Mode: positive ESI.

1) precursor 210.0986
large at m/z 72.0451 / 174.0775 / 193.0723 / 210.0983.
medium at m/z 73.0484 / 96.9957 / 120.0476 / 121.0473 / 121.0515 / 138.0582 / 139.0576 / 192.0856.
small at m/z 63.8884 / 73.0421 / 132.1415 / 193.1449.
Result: Best ion formula, uncertain: C7H16NO6+. (p = 0.85). Retention 1001 s.
Fragment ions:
  72.0451 C3H6NO+
  174.0775 C7H12NO4+ (loss of 2 H2O)
  193.0723 C7H13O6+ (loss of NH3)
  210.0983 C7H16NO6+ (precursor)

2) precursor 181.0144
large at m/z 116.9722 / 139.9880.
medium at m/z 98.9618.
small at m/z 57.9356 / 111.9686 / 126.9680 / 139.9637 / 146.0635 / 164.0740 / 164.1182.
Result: Likely inorganic or metal-containing ion. (p = 0.80). Retention 1002 s.

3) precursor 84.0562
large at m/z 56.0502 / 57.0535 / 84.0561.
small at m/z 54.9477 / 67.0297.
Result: Likely formula C3H5N3 ([M+H]+, ion C3H6N3+). Retention 1002 s.

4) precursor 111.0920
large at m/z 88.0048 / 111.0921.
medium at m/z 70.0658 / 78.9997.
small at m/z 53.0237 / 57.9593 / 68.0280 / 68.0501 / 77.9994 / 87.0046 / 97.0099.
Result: Composition C6H11N2+; not identified further. This scan alone may not settle the call. Retention 1002 s.

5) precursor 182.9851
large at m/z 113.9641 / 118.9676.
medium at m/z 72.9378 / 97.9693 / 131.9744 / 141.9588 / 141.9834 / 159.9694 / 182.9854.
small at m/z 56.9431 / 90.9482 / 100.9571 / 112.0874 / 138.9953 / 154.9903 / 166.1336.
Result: Likely iron adduct ion: FeC5H7N2O2+. (p = 0.93). Retention 1003 s.

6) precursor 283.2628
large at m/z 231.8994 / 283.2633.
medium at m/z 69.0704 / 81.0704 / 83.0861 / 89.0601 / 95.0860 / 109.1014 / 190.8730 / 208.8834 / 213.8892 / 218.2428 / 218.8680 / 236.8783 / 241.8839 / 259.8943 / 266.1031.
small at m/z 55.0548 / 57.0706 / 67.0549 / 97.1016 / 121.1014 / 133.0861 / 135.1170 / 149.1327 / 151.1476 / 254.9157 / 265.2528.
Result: Best ion formula, uncertain: C18H35O2+. Some main peaks are unassigned, so the spectrum may be mixed. Retention 1003 s.

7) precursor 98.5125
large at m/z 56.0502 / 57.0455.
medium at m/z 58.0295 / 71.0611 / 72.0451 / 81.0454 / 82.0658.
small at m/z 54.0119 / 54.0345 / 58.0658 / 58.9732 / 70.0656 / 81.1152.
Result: No confident match or formula. Retention 1004 s.

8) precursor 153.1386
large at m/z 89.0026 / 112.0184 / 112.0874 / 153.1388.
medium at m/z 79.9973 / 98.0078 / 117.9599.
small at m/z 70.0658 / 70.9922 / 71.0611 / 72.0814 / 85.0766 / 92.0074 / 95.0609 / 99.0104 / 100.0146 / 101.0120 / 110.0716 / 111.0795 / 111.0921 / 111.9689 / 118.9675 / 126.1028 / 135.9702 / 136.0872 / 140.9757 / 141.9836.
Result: Composition C9H17N2+; not identified further. This ion alone may not settle the call. Some main peaks are unassigned, so the spectrum may be mixed. Retention 1004 s.

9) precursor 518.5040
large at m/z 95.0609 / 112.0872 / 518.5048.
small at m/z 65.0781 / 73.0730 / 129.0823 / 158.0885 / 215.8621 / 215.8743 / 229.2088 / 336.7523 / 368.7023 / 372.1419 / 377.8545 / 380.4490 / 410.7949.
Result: Tentatively CCCCCCCCCCCCCCCCCCCCCCCCCCCC(=O)NCCc1c[nH]cn1 or a related isomer (C33H63N3O, [M+H]+). Likely class: Fatty Acyls. This scan alone may not settle the call. (p = 0.54). Retention 1004 s.
Structure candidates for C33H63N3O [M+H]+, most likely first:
  CCCCCCCCCCCCCCCCCCCCCCCCCCCC(=O)NCCc1c[nH]cn1 (0.54)
  none of these (0.46)
Fragment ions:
  95.0609 C5H7N2+
  112.0872 C5H10N3+
  518.5048 C33H64N3O+ (precursor)

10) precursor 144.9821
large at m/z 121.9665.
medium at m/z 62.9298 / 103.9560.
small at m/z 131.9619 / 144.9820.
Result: Likely inorganic or metal-containing ion. (p = 0.80). Retention 1005 s.

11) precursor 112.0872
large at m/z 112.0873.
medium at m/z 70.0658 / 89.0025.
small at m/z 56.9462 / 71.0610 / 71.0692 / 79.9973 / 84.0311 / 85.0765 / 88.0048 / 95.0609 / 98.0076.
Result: Likely formula C5H9N3 ([M+H]+, ion C5H10N3+). Retention 1005 s.

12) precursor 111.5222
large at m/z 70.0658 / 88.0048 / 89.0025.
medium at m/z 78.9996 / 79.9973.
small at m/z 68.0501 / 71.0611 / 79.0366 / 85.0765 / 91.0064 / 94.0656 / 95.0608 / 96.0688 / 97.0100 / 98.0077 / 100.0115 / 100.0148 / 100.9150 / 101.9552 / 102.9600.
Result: Not annotated. Retention 1006 s.

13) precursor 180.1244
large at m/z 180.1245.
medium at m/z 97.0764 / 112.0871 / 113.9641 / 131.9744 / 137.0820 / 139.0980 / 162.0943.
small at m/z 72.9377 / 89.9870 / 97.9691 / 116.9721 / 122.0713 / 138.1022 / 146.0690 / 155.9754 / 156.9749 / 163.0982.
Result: Composition C8H14N5+; not identified further. This scan alone may not settle the call. Retention 1006 s.

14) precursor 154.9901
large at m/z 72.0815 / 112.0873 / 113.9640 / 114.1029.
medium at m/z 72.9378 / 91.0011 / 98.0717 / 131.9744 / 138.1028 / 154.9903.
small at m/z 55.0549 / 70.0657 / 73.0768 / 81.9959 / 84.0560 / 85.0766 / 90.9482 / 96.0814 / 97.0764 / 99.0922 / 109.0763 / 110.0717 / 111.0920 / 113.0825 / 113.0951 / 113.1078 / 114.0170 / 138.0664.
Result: Likely iron adduct ion: FeC4H7N2O+. This scan alone may not settle the call. (p = 0.93). Retention 1006 s.

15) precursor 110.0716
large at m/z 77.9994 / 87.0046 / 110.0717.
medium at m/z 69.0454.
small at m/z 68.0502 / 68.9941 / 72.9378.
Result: Composition C5H8N3+; not identified further. This scan alone may not settle the call. Some main peaks are unassigned, so the spectrum may be mixed. Retention 1006 s.

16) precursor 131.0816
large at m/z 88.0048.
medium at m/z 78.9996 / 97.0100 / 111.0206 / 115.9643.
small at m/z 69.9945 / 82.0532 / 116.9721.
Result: Best ion formula, uncertain: C5H11N2O2+. This ion alone may not settle the call. Some main peaks are unassigned, so the spectrum may be mixed. Retention 1007 s.

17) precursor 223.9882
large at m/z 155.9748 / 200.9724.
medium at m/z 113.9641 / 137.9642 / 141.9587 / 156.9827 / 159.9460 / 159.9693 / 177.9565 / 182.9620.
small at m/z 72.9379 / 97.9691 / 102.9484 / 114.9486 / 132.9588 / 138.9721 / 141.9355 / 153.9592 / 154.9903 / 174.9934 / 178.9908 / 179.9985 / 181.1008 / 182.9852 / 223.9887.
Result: Likely inorganic or metal-containing ion. (p = 0.80). Retention 1008 s.

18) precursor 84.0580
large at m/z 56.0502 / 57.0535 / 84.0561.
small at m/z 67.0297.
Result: Likely formula C3H5N3 ([M+H]+, ion C3H6N3+). Retention 1008 s.

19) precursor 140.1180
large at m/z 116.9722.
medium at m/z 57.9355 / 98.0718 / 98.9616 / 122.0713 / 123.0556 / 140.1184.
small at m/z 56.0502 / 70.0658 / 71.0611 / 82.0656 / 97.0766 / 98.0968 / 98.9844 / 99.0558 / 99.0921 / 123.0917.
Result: Best ion formula, uncertain: C7H14N3+. Some main peaks are unassigned, so the spectrum may be mixed. Retention 1009 s.

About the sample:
Acquired on: Q Exactive
Method: C18 reversed phase UPLC, positive mode, Q Exactive
Run type: blank
Project: Massive Cotton pos gutcontent faeces
